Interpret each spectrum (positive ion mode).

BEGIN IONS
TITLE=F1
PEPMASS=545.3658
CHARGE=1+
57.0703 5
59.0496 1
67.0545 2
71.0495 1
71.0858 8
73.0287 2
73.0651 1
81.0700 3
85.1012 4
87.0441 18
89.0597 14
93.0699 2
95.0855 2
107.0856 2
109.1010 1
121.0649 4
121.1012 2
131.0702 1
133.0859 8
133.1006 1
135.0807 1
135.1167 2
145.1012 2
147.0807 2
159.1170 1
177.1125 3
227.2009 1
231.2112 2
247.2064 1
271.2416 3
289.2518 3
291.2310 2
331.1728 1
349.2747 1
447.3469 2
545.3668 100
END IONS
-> Formula candidates: C29H53O9+, score 0.12. Low-mass fragments fit 159.1170 C12H15+, 145.1012 C11H13+, 135.1167 C10H15+, 135.0807 C9H11O+, 131.0702 C6H11O3+, 121.1012 C9H13+, 121.0649 C8H9O+, 109.1010 C8H13+, 107.0856 C8H11+, 95.0855 C7H11+, 93.0699 C7H9+, 89.0597 C4H9O2+, 87.0441 C4H7O2+, 85.1012 C6H13+, 81.0700 C6H9+, 73.0651 C4H9O+, 73.0287 C3H5O2+, 71.0858 C5H11+, 71.0495 C4H7O+, 67.0545 C5H7+, 59.0496 C3H7O+, 57.0703 C4H9+. RT = 416 s

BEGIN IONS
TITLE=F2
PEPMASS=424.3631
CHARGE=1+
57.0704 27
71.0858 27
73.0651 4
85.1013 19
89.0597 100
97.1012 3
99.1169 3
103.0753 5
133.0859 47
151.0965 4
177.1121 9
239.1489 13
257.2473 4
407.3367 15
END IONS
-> Tentatively Laureth-5, CCCCCCCCCCCCOCCOCCOCCOCCOCCO or a related isomer (C22H46O6, [M+NH4]+). RT = 417 s.
Annotated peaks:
m/z 57.0704 C4H9+
m/z 71.0858 C5H11+
m/z 73.0651 C4H9O+
m/z 85.1013 C6H13+
m/z 103.0753 C5H11O2+
m/z 239.1489 C10H23O6+
m/z 407.3367 C22H47O6+ (loss of NH3)
Structure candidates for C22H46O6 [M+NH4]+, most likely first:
Laureth-5, CCCCCCCCCCCCOCCOCCOCCOCCOCCO (69%)
CCCCCC(C)CCCCCOCCOCCOCCOCCOCCO (7%)
CCCCCCCCC(C)CCOCCOCCOCCOCCOCCO (6%)
CCCCCCC(C)CCCCOCCOCCOCCOCCOCCO (3%)
none of these (15%)

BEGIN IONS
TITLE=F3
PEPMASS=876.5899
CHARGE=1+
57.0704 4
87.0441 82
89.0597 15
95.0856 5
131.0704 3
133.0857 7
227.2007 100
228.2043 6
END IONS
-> Low-mass fragments fit 89.0597 C4H9O2+, 87.0441 C4H7O2+. RT = 417 s

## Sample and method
Organism: Homo sapiens
Acquired on: Q Exactive
Study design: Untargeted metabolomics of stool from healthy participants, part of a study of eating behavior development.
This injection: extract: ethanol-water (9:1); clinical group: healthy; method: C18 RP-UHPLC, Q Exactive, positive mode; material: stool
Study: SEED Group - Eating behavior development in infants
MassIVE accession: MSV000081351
